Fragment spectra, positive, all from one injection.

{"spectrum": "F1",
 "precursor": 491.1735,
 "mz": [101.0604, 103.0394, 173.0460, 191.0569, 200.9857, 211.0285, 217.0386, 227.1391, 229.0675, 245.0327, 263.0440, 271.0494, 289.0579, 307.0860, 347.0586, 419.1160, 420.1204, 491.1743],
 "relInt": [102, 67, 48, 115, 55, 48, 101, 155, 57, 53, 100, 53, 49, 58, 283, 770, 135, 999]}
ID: Low-mass fragments fit 103.0394 C4H7O3+, 101.0604 C5H9O2+. It comes off at 2.6 min.

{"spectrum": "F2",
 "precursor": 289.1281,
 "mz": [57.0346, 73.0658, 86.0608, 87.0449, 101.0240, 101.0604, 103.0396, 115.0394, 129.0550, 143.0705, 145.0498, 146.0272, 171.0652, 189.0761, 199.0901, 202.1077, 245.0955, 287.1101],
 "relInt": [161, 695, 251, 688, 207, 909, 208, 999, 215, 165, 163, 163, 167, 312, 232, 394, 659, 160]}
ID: Ion formula probably C13H21O7+. (p = 0.75). It comes off at 2.6 min.
Peaks: 57.0346: C3H5O+; 73.0658: C4H9O+; 87.0449: C4H7O2+; 101.0240: C4H5O3+; 101.0604: C5H9O2+; 103.0396: C4H7O3+; 115.0394: C5H7O3+; 129.0550: C6H9O3+; 145.0498: C6H9O4+; 171.0652: C8H11O4+; 189.0761: C8H13O5+

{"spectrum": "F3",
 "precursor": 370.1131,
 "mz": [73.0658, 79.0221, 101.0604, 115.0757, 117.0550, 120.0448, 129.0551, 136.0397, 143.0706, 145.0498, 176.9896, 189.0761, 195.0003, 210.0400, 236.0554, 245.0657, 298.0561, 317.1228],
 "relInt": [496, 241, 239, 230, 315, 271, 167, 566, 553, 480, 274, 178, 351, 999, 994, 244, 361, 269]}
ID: Low-mass fragments fit 117.0550 C5H9O3+, 101.0604 C5H9O2+, 73.0658 C4H9O+. Tentative formulas, best first: C17H24NO4S2+, score 0.17. It comes off at 2.6 min.

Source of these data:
Organism or sample type: Fusarium fujikuroi
MS platform: Q Exactive
Run details: material: culture extract; medium: high-nitrogen ICI medium (60 mM NH4NO3); treatment: conditioned medium of R. solanacearum ΔrmyA mutant (no ralsolamycin)
Study: Fusarium
Keywords: Co-Culture 10% ICI 100% ICI
